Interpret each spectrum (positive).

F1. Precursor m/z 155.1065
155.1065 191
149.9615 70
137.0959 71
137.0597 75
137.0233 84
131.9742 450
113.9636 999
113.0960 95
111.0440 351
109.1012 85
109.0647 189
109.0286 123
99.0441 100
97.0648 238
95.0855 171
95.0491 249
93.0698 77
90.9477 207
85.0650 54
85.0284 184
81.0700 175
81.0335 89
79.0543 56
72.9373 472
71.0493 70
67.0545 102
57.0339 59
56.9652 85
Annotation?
Losses from the precursor: C2H6O to 109.0647, C4H8 to 99.0441, C2H4O2 to 95.0855. Likely formula C9H14O2 ([M+H]+, ion C9H15O2+). Much of the strong signal is not assigned to this ion. Elutes at 0.7 min.

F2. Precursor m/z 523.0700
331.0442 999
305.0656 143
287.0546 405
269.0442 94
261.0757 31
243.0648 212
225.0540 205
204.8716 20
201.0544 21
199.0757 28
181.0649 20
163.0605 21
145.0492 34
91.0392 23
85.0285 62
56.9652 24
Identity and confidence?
Small ions: 85.0285 C4H5O2+. Tentative formulas, best first: C22H19O15+, score 0.67. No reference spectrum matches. Elutes at 0.4 min.

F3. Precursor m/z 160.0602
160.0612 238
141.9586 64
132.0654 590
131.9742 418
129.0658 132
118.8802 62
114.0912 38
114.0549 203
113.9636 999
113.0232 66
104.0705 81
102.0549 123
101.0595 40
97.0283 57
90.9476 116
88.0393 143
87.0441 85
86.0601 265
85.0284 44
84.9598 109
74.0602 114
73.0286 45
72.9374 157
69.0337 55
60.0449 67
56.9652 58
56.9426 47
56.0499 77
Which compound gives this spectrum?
Losses from the precursor: CO to 132.0654, CH2O2 to 114.0549, C2H2O3 to 86.0601, C3H2O3 to 74.0602. Best ion formula, uncertain: C6H10NO4+. Possibly formed in the source. Elutes at 0.3 min.

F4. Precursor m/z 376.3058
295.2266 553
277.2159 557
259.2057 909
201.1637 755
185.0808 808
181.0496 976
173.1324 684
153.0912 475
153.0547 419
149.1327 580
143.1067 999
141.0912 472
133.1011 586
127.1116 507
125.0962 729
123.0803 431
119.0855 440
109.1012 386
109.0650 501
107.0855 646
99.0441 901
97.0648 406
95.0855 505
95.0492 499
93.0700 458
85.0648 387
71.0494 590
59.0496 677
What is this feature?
Best ion formula, uncertain: C20H42NO5+. This spectrum alone may not be enough to confirm it. (p = 0.58). Elutes at 2.4 min.

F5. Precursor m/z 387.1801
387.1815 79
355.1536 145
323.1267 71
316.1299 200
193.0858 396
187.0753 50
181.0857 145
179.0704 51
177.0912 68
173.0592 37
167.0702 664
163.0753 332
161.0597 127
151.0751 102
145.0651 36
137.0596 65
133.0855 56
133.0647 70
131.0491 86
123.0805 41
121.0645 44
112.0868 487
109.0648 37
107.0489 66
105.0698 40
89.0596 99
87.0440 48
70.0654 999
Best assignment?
Losses from the precursor: CH4O to 355.1536. Small ions: 112.0868 C5H10N3+, 89.0596 C4H9O2+, 70.0654 C4H8N+. Possible markers: 70.0654 (proline immonium). Formula: undetermined. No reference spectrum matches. Elutes at 2.2 min.

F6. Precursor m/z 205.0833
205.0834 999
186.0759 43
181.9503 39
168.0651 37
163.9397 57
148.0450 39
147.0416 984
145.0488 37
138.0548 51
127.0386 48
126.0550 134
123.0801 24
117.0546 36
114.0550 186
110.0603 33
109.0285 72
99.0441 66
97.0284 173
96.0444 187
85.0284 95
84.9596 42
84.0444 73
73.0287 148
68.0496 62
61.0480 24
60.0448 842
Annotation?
Best ion formula, uncertain: C10H14NaO3+. Elutes at 1.2 min.

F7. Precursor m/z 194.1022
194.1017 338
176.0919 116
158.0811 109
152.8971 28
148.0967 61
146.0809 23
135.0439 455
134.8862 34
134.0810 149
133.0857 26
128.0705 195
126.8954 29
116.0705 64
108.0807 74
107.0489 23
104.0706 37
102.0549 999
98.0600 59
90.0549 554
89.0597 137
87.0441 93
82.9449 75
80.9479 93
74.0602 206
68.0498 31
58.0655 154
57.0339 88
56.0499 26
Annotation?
Losses from the precursor: H2O to 176.0919, 2 H2O to 158.0811, C2H4O2 to 134.0810. [M+H]+ of C7H15NO5; a weak lead is CC(NCC(O)C(O)CO)C(=O)O or something close to it. Likely class: Carboxylic acids and derivatives. (p = 0.56). Elutes at 0.3 min.
Chance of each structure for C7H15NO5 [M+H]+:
- 0.49 CC(NCC(O)C(O)CO)C(=O)O
- 0.51 something else

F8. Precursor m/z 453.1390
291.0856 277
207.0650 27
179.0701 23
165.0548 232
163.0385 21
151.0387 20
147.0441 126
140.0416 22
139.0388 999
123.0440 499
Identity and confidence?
Losses from the precursor: C6H10O5 to 291.0856. [M+H]+ of C21H24O11; a weak lead is Catechin 7-O-glucopyranoside, OCC1OC(Oc2cc(O)c3c(c2)OC(c2ccc(O)c(O)c2)C(O)C3)C(O)C(O)C1O or something close to it. Likely class: Flavonoids. (p = 0.50). Elutes at 0.7 min.
Chance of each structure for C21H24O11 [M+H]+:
- 0.50 Catechin 7-O-glucopyranoside, OCC1OC(Oc2cc(O)c3c(c2)OC(c2ccc(O)c(O)c2)C(O)C3)C(O)C(O)C1O
- 0.17 Catechin-5-O-glucoside, OCC1OC(Oc2cc(O)cc3c2CC(O)C(c2ccc(O)c(O)c2)O3)C(O)C(O)C1O
- 0.07 Catechin 4'-O-glucopyranoside, OCC1OC(Oc2ccc(C3Oc4cc(O)cc(O)c4CC3O)cc2O)C(O)C(O)C1O
- 0.05 Catechin 3'-glucoside, OCC1OC(Oc2cc(C3Oc4cc(O)cc(O)c4CC3O)ccc2O)C(O)C(O)C1O
- 0.21 something else

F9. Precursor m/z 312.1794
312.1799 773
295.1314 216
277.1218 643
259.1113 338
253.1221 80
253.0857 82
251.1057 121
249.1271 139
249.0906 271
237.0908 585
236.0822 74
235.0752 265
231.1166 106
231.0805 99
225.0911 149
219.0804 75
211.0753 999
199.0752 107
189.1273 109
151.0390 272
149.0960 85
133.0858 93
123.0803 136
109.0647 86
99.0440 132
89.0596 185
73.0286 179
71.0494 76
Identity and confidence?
Small ions: 149.0960 C10H13O+, 133.0858 C6H13O3+, 123.0803 C8H11O+, 109.0647 C7H9O+, 99.0440 C5H7O2+, 89.0596 C4H9O2+, 73.0286 C3H5O2+, 71.0494 C4H7O+. Possible markers: 89.0596 (polyethylene glycol unit). Formula: undetermined. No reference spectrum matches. Elutes at 2.1 min.

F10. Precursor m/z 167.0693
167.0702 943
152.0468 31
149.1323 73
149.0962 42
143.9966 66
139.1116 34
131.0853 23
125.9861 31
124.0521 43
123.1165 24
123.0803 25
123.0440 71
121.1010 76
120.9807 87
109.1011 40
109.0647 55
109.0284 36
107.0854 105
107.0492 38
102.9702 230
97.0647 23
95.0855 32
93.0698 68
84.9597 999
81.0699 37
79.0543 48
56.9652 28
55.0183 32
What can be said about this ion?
Ion formula C9H11O3+; adduct and structure open. Possibly formed in the source. Much of the strong signal is not assigned to this ion. Elutes at 2.2 min.

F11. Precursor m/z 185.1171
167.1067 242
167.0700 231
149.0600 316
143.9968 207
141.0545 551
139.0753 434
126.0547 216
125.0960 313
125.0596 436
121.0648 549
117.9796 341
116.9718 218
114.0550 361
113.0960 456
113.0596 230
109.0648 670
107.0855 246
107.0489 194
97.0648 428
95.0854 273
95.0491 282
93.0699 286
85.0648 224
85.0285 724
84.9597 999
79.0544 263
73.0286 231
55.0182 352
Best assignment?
Losses from the precursor: H2O to 167.1067, C2H6O to 139.0753, C2H4O2 to 125.0960. Ion formula C10H17O3+; adduct and structure open. (p = 0.98). Elutes at 0.7 min.

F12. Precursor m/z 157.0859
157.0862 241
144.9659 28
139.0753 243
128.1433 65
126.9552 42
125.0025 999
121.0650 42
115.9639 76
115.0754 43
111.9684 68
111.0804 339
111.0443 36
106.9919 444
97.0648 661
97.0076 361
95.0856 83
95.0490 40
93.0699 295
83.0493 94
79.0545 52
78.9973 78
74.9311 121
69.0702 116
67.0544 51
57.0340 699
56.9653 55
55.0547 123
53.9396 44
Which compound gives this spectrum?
Losses from the precursor: H2O to 139.0753, CH2O2 to 111.0804, C2H4O2 to 97.0648, CH2O2 + H2O to 93.0699. Best ion formula, uncertain: C8H13O3+. (p = 0.89). Elutes at 1.2 min.

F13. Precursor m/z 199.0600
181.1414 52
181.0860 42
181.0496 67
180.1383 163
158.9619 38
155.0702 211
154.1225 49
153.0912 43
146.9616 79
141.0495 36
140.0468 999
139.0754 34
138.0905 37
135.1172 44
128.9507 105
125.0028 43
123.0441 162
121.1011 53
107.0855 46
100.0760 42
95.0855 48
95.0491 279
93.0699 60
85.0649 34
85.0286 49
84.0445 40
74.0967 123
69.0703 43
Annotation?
Losses from the precursor: CO2 to 155.0702. [M+H]+ of C9H10O5; a weak lead is Syringic acid, COc1cc(C(=O)O)cc(OC)c1O or something close to it. (p = 0.50). Elutes at 2.4 min.
Chance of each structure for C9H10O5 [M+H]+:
- 0.32 Syringic acid, COc1cc(C(=O)O)cc(OC)c1O
- 0.16 3-Hydroxy-4,5-dimethoxybenzoic acid, COc1cc(C(=O)O)cc(O)c1OC
- 0.52 something else

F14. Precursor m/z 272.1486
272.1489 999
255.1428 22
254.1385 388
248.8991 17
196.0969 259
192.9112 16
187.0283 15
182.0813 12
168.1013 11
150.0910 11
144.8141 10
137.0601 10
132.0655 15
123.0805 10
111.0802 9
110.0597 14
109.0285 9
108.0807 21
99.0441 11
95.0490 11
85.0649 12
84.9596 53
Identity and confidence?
Losses from the precursor: H2O to 254.1385. Best ion formula, uncertain: C13H22NO5+. A better scan would help confirm this. (p = 0.86). Elutes at 1.2 min.

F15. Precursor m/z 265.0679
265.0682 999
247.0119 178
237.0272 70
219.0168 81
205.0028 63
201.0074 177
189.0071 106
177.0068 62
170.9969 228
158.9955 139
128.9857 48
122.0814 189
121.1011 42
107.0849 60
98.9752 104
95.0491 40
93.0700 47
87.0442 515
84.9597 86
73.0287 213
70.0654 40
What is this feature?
Best ion formula, uncertain: C11H14NaO6+. This ion alone may not settle the call. Elutes at 1.1 min.

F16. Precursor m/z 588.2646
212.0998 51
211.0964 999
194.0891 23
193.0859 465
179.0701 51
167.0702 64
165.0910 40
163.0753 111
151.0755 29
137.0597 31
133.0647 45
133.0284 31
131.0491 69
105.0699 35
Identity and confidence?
[M+NH4]+ of C27H38O13; a weak lead is COc1cc(C(O)C(CO)Oc2c(OC)cc(CCCO)cc2OC)ccc1OC1OC(CO)C(O)C(O)C1O or something close to it. (p = 0.52). Elutes at 2.0 min.

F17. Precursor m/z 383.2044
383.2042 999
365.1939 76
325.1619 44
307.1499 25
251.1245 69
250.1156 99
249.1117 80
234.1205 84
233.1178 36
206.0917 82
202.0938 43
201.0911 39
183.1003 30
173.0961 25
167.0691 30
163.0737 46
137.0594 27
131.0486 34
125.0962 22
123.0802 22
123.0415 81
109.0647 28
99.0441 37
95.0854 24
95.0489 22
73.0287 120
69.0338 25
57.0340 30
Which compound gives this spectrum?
Losses from the precursor: H2O to 365.1939. Small ions: 125.0962 C8H13O+, 109.0647 C7H9O+, 99.0441 C5H7O2+, 95.0854 C7H11+, 73.0287 C3H5O2+, 69.0338 C4H5O+, 57.0340 C3H5O+. Formula: undetermined. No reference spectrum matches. Elutes at 2.1 min.

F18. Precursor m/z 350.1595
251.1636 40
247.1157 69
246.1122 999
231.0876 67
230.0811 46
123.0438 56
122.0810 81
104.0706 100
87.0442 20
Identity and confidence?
Best ion formula, uncertain: C18H24NO6+. (p = 0.60). Elutes at 1.7 min.

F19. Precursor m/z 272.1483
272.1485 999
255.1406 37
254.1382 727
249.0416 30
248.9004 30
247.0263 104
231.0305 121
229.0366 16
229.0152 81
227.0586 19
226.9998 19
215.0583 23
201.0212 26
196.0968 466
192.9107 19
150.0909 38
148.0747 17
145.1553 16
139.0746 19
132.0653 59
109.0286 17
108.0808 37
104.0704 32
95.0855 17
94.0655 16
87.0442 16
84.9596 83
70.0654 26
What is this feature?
Losses from the precursor: H2O to 254.1382. Small ions: 132.0653 C5H10NO3+, 108.0808 C7H10N+. Tentative formulas, best first: C13H22NO5+, score 0.92. If right, neutral C13H21NO5, [M+H]+. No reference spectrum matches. Elutes at 0.7 min.

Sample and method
Source given for the study: environmental samples
Instrument: Q Exactive
Preparation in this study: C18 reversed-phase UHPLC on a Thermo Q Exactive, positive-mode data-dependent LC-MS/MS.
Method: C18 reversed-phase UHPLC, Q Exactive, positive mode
Data set: EMP 500 Metabolomics
